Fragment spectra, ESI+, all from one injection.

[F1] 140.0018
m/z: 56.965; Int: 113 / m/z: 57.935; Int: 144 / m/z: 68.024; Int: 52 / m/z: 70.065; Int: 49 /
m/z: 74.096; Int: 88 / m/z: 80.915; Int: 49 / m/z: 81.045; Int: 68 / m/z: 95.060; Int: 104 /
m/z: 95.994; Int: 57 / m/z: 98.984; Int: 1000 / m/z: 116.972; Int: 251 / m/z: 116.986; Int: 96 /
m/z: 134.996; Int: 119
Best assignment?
Reads as inorganic or metal-containing ion. Estimated probability 0.80. Elutes at 716 s. CE 35.

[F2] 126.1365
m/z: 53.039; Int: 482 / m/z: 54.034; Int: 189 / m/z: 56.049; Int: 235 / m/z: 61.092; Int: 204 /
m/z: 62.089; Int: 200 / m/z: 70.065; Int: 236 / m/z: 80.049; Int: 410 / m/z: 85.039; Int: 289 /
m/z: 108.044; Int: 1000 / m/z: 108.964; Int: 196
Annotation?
Unassigned. Elutes at 716 s. CE 35.

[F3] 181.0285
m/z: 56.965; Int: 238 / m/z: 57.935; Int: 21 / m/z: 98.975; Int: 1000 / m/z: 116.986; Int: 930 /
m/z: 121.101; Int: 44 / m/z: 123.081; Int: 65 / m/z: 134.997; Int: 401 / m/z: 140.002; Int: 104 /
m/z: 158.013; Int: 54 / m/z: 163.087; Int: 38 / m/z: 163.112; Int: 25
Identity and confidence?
Reads as inorganic or metal-containing ion. Estimated probability 0.80. Elutes at 718 s. CE 35.

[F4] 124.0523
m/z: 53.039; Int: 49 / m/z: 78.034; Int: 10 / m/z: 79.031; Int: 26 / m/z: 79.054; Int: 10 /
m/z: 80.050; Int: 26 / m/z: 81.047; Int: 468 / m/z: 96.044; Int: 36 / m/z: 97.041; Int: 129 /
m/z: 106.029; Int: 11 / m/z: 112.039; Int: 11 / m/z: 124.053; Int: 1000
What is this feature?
Precursor loses HCN to 97.041, HNCO to 81.047. By mass alone: 96.044 C5H6NO+, 80.050 C5H6N+, 53.039 C4H5+. Formula candidates: C3H11NO2P+ (61% of fragment height). Elutes at 716 s. CE 35.

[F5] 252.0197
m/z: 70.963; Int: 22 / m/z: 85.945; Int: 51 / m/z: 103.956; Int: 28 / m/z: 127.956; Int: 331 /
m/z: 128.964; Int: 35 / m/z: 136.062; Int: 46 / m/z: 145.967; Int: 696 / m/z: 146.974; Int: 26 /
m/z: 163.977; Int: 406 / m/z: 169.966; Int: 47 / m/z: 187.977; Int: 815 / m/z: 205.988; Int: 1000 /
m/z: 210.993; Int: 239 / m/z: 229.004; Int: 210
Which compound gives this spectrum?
Reads as inorganic or metal-containing ion. Estimated probability 0.80. Elutes at 717 s. CE 35.

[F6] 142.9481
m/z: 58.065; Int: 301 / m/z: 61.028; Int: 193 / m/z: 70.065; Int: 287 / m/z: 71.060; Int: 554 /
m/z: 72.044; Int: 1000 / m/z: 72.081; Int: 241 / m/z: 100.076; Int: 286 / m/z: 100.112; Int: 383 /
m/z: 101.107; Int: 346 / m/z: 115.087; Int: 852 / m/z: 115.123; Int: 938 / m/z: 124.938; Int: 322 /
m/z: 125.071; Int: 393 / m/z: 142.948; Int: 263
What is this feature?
Precursor loses H2O to 124.938. Elutes at 719 s. CE 35.

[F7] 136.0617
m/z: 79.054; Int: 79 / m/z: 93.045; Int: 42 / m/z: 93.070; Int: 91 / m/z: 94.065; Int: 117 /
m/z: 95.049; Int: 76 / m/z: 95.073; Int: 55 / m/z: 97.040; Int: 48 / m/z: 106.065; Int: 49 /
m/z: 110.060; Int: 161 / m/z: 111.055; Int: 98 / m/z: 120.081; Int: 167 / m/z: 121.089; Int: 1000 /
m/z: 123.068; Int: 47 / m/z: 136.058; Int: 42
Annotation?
Ion formula C5H6N5+; adduct and structure open. A better scan would help confirm this. Some main peaks are unassigned, so the spectrum may be mixed. Elutes at 718 s. CE 35.

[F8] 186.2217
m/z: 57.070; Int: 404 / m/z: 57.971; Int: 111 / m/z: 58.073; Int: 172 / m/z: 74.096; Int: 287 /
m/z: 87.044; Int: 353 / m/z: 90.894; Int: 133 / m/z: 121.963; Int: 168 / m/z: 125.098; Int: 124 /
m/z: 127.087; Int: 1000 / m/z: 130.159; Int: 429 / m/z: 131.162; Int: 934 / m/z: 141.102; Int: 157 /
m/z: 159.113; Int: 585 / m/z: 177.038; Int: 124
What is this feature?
Ion formula C12H28N+; adduct and structure open. Some main peaks are unassigned, so the spectrum may be mixed. Elutes at 717 s. CE 35.

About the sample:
Sample origin: Homo sapiens
MS platform: Thermo Orbitrap Fusion Lumos Tribrid
Study design: Pre-infusion CD19 CAR-T cell products from leukemia patients were profiled by untargeted metabolomics. The design compares products from patients with long-term versus short-term clinical response.
Sample metadata: material: pre-infusion CD19 CAR-T cells; method: HILIC positive mode; clinical group: leukemia; sample source: CAR-T cells; outcome: Short term responders
Dataset: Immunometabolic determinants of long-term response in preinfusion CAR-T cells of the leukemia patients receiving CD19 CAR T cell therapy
